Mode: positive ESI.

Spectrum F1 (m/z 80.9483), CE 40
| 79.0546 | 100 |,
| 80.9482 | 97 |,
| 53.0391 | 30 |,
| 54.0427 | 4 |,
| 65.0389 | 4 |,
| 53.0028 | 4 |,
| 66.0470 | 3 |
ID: Unassigned. tR 6.9 min.

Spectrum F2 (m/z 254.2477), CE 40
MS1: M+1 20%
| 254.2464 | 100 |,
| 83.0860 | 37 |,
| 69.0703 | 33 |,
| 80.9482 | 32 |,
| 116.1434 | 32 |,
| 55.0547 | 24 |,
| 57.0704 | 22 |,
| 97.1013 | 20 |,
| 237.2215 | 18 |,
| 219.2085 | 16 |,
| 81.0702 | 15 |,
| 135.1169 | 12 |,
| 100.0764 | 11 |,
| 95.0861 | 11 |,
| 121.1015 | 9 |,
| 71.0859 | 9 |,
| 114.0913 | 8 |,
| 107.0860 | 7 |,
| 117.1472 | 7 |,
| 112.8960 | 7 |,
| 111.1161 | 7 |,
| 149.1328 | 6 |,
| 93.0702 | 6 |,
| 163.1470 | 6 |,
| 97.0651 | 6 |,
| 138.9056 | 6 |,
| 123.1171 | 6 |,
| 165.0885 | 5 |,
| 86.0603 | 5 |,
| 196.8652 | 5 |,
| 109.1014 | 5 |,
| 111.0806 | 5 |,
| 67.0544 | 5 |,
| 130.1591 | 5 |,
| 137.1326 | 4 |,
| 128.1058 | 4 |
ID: Precursor loses NH3 to 237.2215. Fragments with one fitting formula: 116.1434 C7H18N+, 100.0764 C5H10NO+, 97.1013 C7H13+, 83.0860 C6H11+, 81.0702 C6H9+, 69.0703 C5H9+, 57.0704 C4H9+, 55.0547 C4H7+. tR 6.9 min.

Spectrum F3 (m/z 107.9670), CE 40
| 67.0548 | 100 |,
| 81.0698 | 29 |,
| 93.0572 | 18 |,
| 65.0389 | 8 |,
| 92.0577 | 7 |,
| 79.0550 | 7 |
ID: Unknown. tR 6.9 min.

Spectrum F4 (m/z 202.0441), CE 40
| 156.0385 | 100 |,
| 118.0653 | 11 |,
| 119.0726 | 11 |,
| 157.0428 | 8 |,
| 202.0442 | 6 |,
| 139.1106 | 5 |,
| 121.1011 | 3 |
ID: Ion formula probably C9H11ClNO2+. What was isolated is the M+2 isotope of that ion. tR 6.9 min.

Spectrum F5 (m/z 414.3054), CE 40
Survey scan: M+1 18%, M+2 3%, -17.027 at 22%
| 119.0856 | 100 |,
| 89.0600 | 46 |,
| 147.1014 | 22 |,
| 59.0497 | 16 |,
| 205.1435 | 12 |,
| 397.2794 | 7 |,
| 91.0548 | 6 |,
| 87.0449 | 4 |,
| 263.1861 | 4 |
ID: Fragments: 119.0856 C9H11+, 89.0600 C4H9O2+. Ion C19H44NO8+, likely [M+NH4]+ of C19H40O8; structure open. (p = 0.77). tR 6.9 min.

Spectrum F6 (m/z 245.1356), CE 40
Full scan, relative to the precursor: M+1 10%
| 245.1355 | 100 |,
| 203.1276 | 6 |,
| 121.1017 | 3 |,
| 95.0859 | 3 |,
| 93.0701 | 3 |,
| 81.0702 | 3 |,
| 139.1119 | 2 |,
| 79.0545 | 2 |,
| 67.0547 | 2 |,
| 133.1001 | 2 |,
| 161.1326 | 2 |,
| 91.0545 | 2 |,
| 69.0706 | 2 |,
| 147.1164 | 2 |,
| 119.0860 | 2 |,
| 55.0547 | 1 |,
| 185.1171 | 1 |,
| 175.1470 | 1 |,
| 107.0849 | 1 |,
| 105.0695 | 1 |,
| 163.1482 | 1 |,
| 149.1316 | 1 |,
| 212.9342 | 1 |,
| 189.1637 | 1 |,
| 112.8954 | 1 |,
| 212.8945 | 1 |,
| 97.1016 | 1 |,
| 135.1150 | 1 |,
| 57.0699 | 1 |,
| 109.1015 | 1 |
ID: Candidate ion formulas, none certain: C10H22NaO5+ (score 0.23, explains 69%). Fragments with one fitting formula: 161.1326 C12H17+, 121.1017 C9H13+, 95.0859 C7H11+, 93.0701 C7H9+, 91.0545 C7H7+, 81.0702 C6H9+, 79.0545 C6H7+, 67.0547 C5H7+. tR 6.9 min.

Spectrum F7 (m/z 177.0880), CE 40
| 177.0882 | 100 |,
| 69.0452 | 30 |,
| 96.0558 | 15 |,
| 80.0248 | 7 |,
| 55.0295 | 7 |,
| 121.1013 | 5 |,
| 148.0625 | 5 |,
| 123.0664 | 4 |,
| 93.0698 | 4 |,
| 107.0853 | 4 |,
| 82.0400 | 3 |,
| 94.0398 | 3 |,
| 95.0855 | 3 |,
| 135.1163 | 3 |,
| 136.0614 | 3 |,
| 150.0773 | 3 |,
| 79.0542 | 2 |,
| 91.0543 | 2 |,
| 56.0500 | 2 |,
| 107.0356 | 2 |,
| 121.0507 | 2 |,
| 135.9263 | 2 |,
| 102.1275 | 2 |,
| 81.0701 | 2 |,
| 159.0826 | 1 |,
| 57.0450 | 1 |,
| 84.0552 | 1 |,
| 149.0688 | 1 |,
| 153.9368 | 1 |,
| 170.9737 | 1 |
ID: Fragments: 96.0558 C4H6N3+, 69.0452 C3H5N2+. Ion C7H9N6+, likely [M+H]+ of C7H8N6; structure open. (p = 0.79). tR 6.9 min.

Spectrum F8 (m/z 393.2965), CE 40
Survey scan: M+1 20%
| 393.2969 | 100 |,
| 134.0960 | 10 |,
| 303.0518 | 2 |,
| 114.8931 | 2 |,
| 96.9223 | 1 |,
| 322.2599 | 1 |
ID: Composition C22H42NaO4+; not identified further. A better scan would help confirm this. tR 6.9 min.

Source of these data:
Organism or sample type: Homo sapiens
Acquired on: Thermo Orbitrap Exploris 120
Material: whole blood
Method: positive ion mode, C18
This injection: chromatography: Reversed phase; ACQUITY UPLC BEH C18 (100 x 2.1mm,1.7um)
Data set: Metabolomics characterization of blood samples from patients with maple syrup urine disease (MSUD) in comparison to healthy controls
